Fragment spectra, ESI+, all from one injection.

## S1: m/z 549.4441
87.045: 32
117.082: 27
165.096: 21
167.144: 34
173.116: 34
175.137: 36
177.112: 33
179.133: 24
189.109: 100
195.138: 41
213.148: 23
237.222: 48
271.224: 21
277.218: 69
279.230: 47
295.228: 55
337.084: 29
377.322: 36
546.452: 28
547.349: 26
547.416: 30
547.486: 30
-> Ion formula probably C32H62NaO5+. This ion alone may not settle the call. Elutes at 9.0 min.

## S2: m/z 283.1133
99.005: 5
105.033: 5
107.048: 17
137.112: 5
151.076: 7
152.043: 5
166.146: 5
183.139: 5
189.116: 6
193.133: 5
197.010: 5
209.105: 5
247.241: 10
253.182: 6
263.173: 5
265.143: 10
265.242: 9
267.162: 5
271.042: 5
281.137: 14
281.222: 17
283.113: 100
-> Ion formula probably C12H20NaO6+. This ion alone may not settle the call. Elutes at 3.6 min.

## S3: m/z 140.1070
81.073: 11
95.085: 9 (C7H11+ (loss of CH3NO))
122.098: 9 (C8H12N+ (loss of H2O))
140.106: 100 (precursor)
-> Ion C8H14NO+, likely [M+H]+ of C8H13NO; structure open. Confidence 0.90. Elutes at 2.9 min.
Possible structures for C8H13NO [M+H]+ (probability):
  2-[(1S,2R)-2-hydroxycyclohexyl]acetonitrile, N#CCC1CCCCC1O (0.09)
  3a-methyl-1,2,3,4,5,6a-hexahydrocyclopenta[c]pyrrol-6-one, CC12CCC(=O)C1CNC2 (0.04)
  N-(2-cyclohex-3-en-1-ylethylidene)hydroxylamine, ON=CCC1CC=CCC1 (0.04)
  N-(3-bicyclo[3.2.1]octanylidene)hydroxylamine, ON=C1CC2CCC(C1)C2 (0.03)
  something else (0.80)

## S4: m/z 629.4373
149.061: 3
163.075: 2
223.114: 2
247.130: 5 (C13H20NaO3+)
248.127: 2
277.208: 2
296.198: 2
316.145: 1
317.208: 100
318.210: 30
319.206: 2
321.242: 2
333.201: 5 (C18H30NaO4+)
333.240: 1
335.152: 4
335.218: 31
336.220: 9
337.102: 18
337.210: 3
338.117: 4
339.200: 1
365.132: 2
-> Ion C36H62NaO7+, likely [M+Na]+ of C36H62O7; structure open. Likely class: Fatty Acyls. Confidence 0.83. Elutes at 6.1 min.

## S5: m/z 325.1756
124.076: 6 (C7H10NO+)
125.081: 2
126.093: 3
136.046: 2
136.068: 5
164.070: 64 (C9H10NO2+)
165.068: 13 (C13H9+)
166.075: 2
182.025: 3
182.080: 100 (C9H12NO3+)
183.088: 13
217.147: 2
225.148: 2
245.124: 2
263.182: 2
265.101: 2
265.138: 3
287.156: 2
302.172: 2
323.141: 7
323.207: 3
325.180: 17
-> Ion formula probably C16H25N2O5+. This spectrum alone may not be enough to confirm it. Confidence 0.70. Elutes at 2.7 min.

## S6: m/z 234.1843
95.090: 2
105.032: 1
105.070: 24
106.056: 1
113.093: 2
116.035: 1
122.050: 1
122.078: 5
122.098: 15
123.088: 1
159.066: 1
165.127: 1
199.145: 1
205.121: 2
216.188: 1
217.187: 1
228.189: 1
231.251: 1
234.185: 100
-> Formula candidates: C15H24NO+, score 0.64. If right, neutral C15H23NO, [M+H]+. If C15H24NO+: assigned ions: 165.127 C11H17O+, 122.098 C8H12N+, 105.070 C8H9+, 105.032 C7H5O+. Elutes at 5.2 min.

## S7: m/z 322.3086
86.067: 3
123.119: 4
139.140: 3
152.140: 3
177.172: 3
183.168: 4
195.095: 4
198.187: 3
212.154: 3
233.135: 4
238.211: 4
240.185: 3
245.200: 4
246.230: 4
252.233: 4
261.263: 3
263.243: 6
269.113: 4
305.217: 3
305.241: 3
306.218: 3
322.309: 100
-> No annotation. Elutes at 7.5 min.

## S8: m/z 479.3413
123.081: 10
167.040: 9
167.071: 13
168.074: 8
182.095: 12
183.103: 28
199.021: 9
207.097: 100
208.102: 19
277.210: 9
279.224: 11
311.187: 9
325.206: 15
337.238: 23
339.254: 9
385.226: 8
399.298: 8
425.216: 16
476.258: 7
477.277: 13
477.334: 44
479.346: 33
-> Unknown. Elutes at 7.4 min.

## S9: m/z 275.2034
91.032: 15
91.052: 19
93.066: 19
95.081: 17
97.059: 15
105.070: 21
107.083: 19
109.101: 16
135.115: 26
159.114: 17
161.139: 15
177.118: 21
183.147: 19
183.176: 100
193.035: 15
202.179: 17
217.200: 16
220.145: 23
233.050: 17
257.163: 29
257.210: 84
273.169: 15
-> Low-mass fragments fit 105.070 C8H9+. Elutes at 5.8 min.

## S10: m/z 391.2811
105.073: 10
163.147: 8 (C12H19+)
171.118: 7 (C13H15+)
173.131: 8 (C13H17+)
181.125: 8
203.144: 9 (C14H19O+)
209.144: 8
213.164: 10 (C16H21+)
229.174: 7
243.164: 9
319.234: 11
337.252: 23 (C24H33O+ (loss of 3 H2O))
338.258: 10
355.175: 8
355.261: 100 (C24H35O2+ (loss of 2 H2O))
356.267: 23
373.270: 70 (C24H37O3+ (loss of H2O))
374.285: 29
375.276: 8
389.190: 15
389.226: 7
391.285: 31 (precursor)
-> Ion C24H39O4+, likely [M+H]+ of C24H38O4; structure open. Likely class: Steroids and steroid derivatives. Confidence 0.78. Elutes at 5.0 min.

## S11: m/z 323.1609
94.037: 3
99.038: 3
111.083: 3
124.054: 7
124.076: 11 (C7H10NO+)
131.039: 3
136.078: 5 (C8H10NO+)
151.067: 3
159.072: 4
164.070: 74 (C9H10NO2+)
164.198: 4
165.072: 7
176.017: 4
182.044: 14 (C8H8NO4+)
182.081: 100 (C9H12NO3+)
183.084: 7
185.161: 5
211.123: 3
249.163: 3
305.150: 3
321.116: 6
321.146: 5
-> Ion formula probably C16H23N2O5+. Confidence 0.51. Elutes at 2.7 min.

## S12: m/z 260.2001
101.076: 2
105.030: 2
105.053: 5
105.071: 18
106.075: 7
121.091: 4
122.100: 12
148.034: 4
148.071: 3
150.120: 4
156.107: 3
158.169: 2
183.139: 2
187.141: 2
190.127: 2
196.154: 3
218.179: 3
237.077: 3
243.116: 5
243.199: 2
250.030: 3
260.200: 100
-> Ion formula probably C17H26NO+. Elutes at 5.8 min.

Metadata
Source: Homo sapiens
MS platform: maXis
Material: skin swab
Treatment: decomposition of donor body outdoors
Clinical group: deceased
Extract: 80% methanol
Method: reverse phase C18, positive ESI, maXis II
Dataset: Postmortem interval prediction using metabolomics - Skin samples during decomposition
